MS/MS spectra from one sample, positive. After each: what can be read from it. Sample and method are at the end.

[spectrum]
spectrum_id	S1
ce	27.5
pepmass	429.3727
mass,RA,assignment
57.0708,139,C4H9+
67.0550,138,C5H7+
69.0706,185,C5H9+
71.0862,78,C5H11+
79.0550,93,C6H7+
81.0706,153,C6H9+
85.1019,78,C6H13+
91.0546,131,C7H7+
93.0705,193,C7H9+
95.0861,324,C7H11+
97.0652,83,C6H9O+
97.1018,80,C7H13+
105.0703,154,C8H9+
107.0859,138,C8H11+
109.1014,156,C8H13+
119.0859,123,C9H11+
121.1014,123,C9H13+
133.1013,179,C10H13+
135.1168,78,C10H15+
145.1011,84,C11H13+
149.0961,90,C10H13O+
157.1011,163,C12H13+
159.1168,91,C12H15+
163.1116,107,C11H15O+
393.3525,167,C29H45+ (2 H2O lost)
411.3623,999,C29H47O+ (H2O lost)
412.3661,95,
429.3732,120,precursor
Call: C29H49O2+; most likely C29H48O2 as [M+H]+. No structure assigned. Likely class: Steroids and steroid derivatives.
Structure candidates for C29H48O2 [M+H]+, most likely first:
- 6alpha-hydroxystigmast-4-en-3-one, CCC(CCC(C)C1CCC2C3CC(O)C4=CC(=O)CCC4(C)C3CCC12C)C(C)C: 0.13
- CCC(CCC(C)C1CCC2C3C(=O)C=C4CC(O)CCC4(C)C3CCC12C)C(C)C: 0.08
- none of these: 0.79

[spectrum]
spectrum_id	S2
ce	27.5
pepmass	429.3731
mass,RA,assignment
55.0551,151,C4H7+
57.0707,192,C4H9+
67.0549,122,C5H7+
69.0706,106,C5H9+
79.0548,148,C6H7+
81.0705,393,C6H9+
83.0862,158,C6H11+
91.0544,112,C7H7+
93.0704,121,C7H9+
95.0859,358,C7H11+
105.0700,228,C8H9+
107.0859,230,C8H11+
113.0001,500,
119.0867,119,C9H11+
121.1013,130,C9H13+
131.0853,127,C10H11+
133.1012,317,C10H13+
135.1168,146,C10H15+
145.1017,143,C11H13+
157.1020,157,C12H13+
159.1168,114,C12H15+
169.0264,583,
209.7948,112,
211.1479,147,C16H19+
219.1753,93,C15H23O+
382.2054,113,
393.3517,205,C29H45+ (2 H2O lost)
411.3633,999,C29H47O+ (H2O lost)
Call: C29H49O2+; most likely C29H48O2 as [M+H]+. No structure assigned.

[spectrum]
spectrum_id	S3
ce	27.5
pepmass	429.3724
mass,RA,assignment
57.0708,109,C4H9+
67.0550,130,C5H7+
69.0706,111,C5H9+
70.0216,271,
71.0863,67,C5H11+
79.0547,106,C6H7+
81.0703,127,C6H9+
91.0547,97,C7H7+
93.0706,115,C7H9+
95.0861,255,C7H11+
97.1013,66,C7H13+
105.0701,164,C8H9+
107.0861,85,C8H11+
109.1014,160,C8H13+
119.0858,114,C9H11+
121.1013,143,C9H13+
131.0855,112,C10H11+
133.1000,98,
135.1168,99,C10H15+
157.1015,88,C12H13+
159.1167,101,C12H15+
163.1118,79,C11H15O+
165.0918,79,C10H13O2+
171.1162,71,
207.1378,103,C13H19O2+
393.3517,134,C29H45+ (2 H2O lost)
411.3618,999,
429.3712,328,precursor
Call: C29H49O2+; most likely C29H48O2 as [M+H]+. No structure assigned. Likely class: Steroids and steroid derivatives.
Structure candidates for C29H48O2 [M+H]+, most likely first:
- 6alpha-hydroxystigmast-4-en-3-one, CCC(CCC(C)C1CCC2C3CC(O)C4=CC(=O)CCC4(C)C3CCC12C)C(C)C: 0.12
- CCC(CCC(C)C1CCC2C3C(=O)C=C4CC(O)CCC4(C)C3CCC12C)C(C)C: 0.08
- none of these: 0.80

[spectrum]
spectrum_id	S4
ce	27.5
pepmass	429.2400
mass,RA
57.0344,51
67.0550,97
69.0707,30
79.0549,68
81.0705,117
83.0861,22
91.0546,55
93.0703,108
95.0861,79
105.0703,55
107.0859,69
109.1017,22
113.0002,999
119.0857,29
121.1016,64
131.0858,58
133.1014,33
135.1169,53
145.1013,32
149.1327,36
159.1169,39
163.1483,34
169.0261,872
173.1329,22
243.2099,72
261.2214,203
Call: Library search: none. Candidate ion formulas, none certain: C22H38O6P+ (score 0.67, explains 88%). If right, neutral C22H37O6P, [M+H]+. If C22H38O6P+: fragment formulas: 261.2214 C18H29O+, 169.0261 C4H10O5P+, 135.1169 C10H15+, 131.0858 C10H11+, 121.1016 C9H13+, 113.0002 CH6O4P+, 107.0859 C8H11+, 105.0703 C8H9+, 95.0861 C7H11+, 93.0703 C7H9+, 91.0546 C7H7+, 81.0705 C6H9+, 79.0549 C6H7+, 67.0550 C5H7+, 57.0344 C3H5O+.

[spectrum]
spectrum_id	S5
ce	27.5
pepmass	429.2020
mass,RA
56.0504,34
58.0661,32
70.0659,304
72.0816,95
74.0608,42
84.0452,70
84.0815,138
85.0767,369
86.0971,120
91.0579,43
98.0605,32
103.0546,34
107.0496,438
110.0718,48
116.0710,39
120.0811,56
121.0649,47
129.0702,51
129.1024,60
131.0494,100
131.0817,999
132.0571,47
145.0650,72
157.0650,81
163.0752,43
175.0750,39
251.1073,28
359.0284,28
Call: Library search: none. Candidate ion formulas, none certain: C23H29N2O6+ (score 0.57, explains 72%). If right, neutral C23H28N2O6, [M+H]+. If C23H29N2O6+: fragment formulas: 163.0752 C10H11O2+, 157.0650 C11H9O+, 145.0650 C10H9O+, 131.0817 C5H11N2O2+, 131.0494 C9H7O+, 129.1024 C6H13N2O+, 129.0702 C10H9+, 121.0649 C8H9O+, 120.0811 C8H10N+, 107.0496 C7H7O+, 86.0971 C5H12N+, 85.0767 C4H9N2+, 84.0815 C5H10N+, 84.0452 C4H6NO+, 74.0608 C3H8NO+, 72.0816 C4H10N+, 70.0659 C4H8N+.

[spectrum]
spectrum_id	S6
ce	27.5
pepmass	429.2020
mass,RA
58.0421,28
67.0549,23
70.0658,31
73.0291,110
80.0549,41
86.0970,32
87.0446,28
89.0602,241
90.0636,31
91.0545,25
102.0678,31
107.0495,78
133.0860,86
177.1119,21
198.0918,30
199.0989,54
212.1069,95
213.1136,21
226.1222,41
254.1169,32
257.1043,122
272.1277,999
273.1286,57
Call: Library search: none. No formula scored well. By mass alone: 133.0860 C6H13O3+, 107.0495 C7H7O+, 89.0602 C4H9O2+, 73.0291 C3H5O2+. Commonly read as 89.0602 (polyethylene glycol unit), though other structures fit.

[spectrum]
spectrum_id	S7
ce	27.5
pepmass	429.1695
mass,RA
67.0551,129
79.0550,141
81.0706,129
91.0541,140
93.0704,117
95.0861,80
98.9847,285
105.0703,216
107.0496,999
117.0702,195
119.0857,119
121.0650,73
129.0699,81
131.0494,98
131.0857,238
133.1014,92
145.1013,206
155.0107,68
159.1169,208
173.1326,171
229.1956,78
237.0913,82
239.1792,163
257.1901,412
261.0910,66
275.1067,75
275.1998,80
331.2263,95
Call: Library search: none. No formula scored well. By mass alone: 173.1326 C13H17+, 159.1169 C12H15+, 145.1013 C11H13+, 133.1014 C10H13+, 131.0857 C10H11+, 129.0699 C10H9+, 121.0650 C8H9O+, 119.0857 C9H11+, 117.0702 C9H9+, 107.0496 C7H7O+, 105.0703 C8H9+, 95.0861 C7H11+, 93.0704 C7H9+, 91.0541 C7H7+, 79.0550 C6H7+.

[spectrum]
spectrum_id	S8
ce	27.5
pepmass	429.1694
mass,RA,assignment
107.0495,999,C7H7O+
115.0546,85,C9H7+
117.0703,43,C9H9+
129.0699,86,C10H9+
131.0494,158,C9H7O+
141.0698,45,C11H9+
143.0496,46,C10H7O+
144.0571,47,
145.0647,191,C10H9O+
149.0602,66,C9H9O2+
157.0650,125,C11H9O+
169.0651,186,C12H9O+
203.0859,54,C16H11+
207.0809,51,C15H11O+
215.0858,67,C17H11+
219.0809,69,C16H11O+
221.0961,47,C16H13O+
225.0904,143,
231.0811,56,C17H11O+
232.0887,63,
237.0911,204,C16H13O2+
247.1122,55,C18H15O+
249.0919,105,C17H13O2+
261.0906,163,
262.0994,53,
275.1064,350,
287.1075,50,C20H15O2+
381.1478,131,
Call: Ion formula probably C27H25O5+.

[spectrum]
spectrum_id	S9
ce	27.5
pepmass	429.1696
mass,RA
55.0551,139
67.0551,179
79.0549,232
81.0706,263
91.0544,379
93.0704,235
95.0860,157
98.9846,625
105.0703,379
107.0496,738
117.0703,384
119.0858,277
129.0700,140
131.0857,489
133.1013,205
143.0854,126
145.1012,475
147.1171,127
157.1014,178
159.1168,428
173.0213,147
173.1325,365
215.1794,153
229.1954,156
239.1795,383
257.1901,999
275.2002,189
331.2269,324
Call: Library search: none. No formula scored well. By mass alone: 173.1325 C13H17+, 159.1168 C12H15+, 157.1014 C12H13+, 147.1171 C11H15+, 145.1012 C11H13+, 133.1013 C10H13+, 131.0857 C10H11+, 129.0700 C10H9+, 119.0858 C9H11+, 117.0703 C9H9+, 107.0496 C7H7O+, 105.0703 C8H9+, 95.0860 C7H11+, 93.0704 C7H9+, 91.0544 C7H7+, 81.0706 C6H9+, 79.0549 C6H7+. Commonly read as 91.0544 (benzyl or tropylium), though other structures fit.

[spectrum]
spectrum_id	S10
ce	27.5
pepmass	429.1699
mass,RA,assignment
91.0543,329,C7H7+
98.9846,286,
105.0702,239,C8H9+
107.0495,670,C7H7O+
115.0545,257,C9H7+
117.0703,405,C9H9+
128.0621,188,C10H8+•
129.0702,500,C10H9+
131.0493,999,C9H7O+
131.0855,251,C10H11+
145.0648,589,C10H9O+
145.1015,186,C11H13+
157.0646,712,C11H9O+
159.0803,195,C11H11O+
169.0652,723,C12H9O+
178.0782,213,C14H10+•
191.0856,213,C15H11+
219.0803,392,C16H11O+
233.0955,217,
235.0748,590,
237.0912,900,C16H13O2+
249.0910,297,C17H13O2+
257.1905,406,
261.0913,516,C18H13O2+
381.1492,366,C26H21O3+ (CH4O2 lost)
393.1489,368,C27H21O3+ (2 H2O lost)
399.1594,314,C26H23O4+ (CH2O lost)
411.1586,217,
Call: Ion formula probably C27H25O5+.

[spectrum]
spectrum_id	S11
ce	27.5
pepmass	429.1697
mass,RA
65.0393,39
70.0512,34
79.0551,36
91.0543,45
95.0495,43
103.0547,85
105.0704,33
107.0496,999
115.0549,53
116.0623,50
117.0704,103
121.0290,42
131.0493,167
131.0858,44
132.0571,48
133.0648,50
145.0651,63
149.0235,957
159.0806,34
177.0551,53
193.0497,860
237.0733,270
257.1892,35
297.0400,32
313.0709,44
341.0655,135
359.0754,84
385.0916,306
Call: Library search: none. Candidate ion formulas, none certain: C27H25O5+ (score 0.63, explains 75%). If C27H25O5+: assigned ions: 193.0497 C10H9O4+, 177.0551 C10H9O3+, 149.0235 C8H5O3+, 145.0651 C10H9O+, 133.0648 C9H9O+, 131.0858 C10H11+, 131.0493 C9H7O+, 121.0290 C7H5O2+, 117.0704 C9H9+, 115.0549 C9H7+, 107.0496 C7H7O+, 103.0547 C8H7+, 95.0495 C6H7O+, 91.0543 C7H7+.

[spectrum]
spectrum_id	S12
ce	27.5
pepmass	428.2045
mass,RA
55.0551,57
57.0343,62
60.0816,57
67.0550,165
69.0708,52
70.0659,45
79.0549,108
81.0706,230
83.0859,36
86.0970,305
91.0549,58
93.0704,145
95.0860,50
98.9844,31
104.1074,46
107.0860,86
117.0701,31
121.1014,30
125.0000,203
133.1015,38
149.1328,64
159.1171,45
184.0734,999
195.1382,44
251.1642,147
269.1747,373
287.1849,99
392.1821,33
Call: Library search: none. Candidate ion formulas, none certain: C17H35NO9P+ (score 0.37, explains 74%); C22H31NNaO6+ (score 0.17, explains 74%). By mass alone: 149.1328 C11H17+, 107.0860 C8H11+, 93.0704 C7H9+, 91.0549 C7H7+, 86.0970 C5H12N+, 81.0706 C6H9+, 79.0549 C6H7+.

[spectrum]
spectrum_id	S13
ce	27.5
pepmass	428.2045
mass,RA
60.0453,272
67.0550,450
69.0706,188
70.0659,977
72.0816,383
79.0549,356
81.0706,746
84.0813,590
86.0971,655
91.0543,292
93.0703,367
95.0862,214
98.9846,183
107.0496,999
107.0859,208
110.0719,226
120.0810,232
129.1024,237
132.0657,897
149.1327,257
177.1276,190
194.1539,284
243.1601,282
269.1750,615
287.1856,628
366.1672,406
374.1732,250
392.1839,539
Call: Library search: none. No formula scored well. Neutral losses: 2 H2O to 392.1839, 3 H2O to 374.1732, C2H8NO4P to 287.1856. By mass alone: 149.1327 C11H17+, 132.0657 C5H10NO3+, 129.1024 C6H13N2O+, 120.0810 C8H10N+, 110.0719 C5H8N3+, 107.0859 C8H11+, 107.0496 C7H7O+, 95.0862 C7H11+, 93.0703 C7H9+, 91.0543 C7H7+, 86.0971 C5H12N+, 84.0813 C5H10N+, 81.0706 C6H9+, 79.0549 C6H7+. Commonly read as 120.0810 (phenylalanine immonium), 110.0719 (histidine immonium), 91.0543 (benzyl or tropylium), though other structures fit.

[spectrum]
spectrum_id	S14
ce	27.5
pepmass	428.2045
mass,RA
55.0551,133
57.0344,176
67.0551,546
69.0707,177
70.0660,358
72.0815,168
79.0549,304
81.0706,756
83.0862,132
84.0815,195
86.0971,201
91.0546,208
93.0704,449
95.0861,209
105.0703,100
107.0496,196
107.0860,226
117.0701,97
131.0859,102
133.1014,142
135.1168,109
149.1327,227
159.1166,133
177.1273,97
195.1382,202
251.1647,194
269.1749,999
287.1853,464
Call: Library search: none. No formula scored well. Neutral losses: C2H8NO4P to 287.1853. By mass alone: 149.1327 C11H17+, 135.1168 C10H15+, 133.1014 C10H13+, 131.0859 C10H11+, 117.0701 C9H9+, 107.0860 C8H11+, 107.0496 C7H7O+, 105.0703 C8H9+, 95.0861 C7H11+, 93.0704 C7H9+, 91.0546 C7H7+, 86.0971 C5H12N+, 84.0815 C5H10N+, 83.0862 C6H11+, 81.0706 C6H9+, 79.0549 C6H7+. Commonly read as 91.0546 (benzyl or tropylium), 84.0815 (lysine or pipecolate immonium), though other structures fit.

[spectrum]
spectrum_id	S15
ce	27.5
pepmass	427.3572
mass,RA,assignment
55.0550,202,C4H7+
69.0706,238,C5H9+
71.0862,73,C5H11+
81.0703,55,C6H9+
83.0861,223,C6H11+
95.0861,72,C7H11+
97.1012,66,C7H13+
109.1014,107,C8H13+
405.1198,68,
427.3570,999,precursor
Call: C29H47O2+; most likely C29H46O2 as [M+H]+. No structure assigned. Likely class: Steroids and steroid derivatives.
Structure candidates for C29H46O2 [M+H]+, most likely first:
- 7-Oxostigmasterol, CCC(C=CC(C)C1CCC2C3C(=O)C=C4CC(O)CCC4(C)C3CCC12C)C(C)C: 0.23
- 6-Hydroxystigmasta-4,22-dien-3-one, CCC(C=CC(C)C1CCC2C3CC(O)C4=CC(=O)CCC4(C)C3CCC12C)C(C)C: 0.17
- CCC(C=CC(C)C1CCC2C3CC(=O)C4CC5OC5CC4(C)C3CCC12C)C(C)C: 0.13
- CCC(C=CC(C)C1CCC2C3CC=C4CC(O)CC(=O)C4(C)C3CCC12C)C(C)C: 0.08
- none of these: 0.39

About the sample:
Study organism: Cucurbita moschata
Acquired on: Q Exactive
Study: Reference metabolome of Cucurbita moschata, several tissues, redundant spectra removed
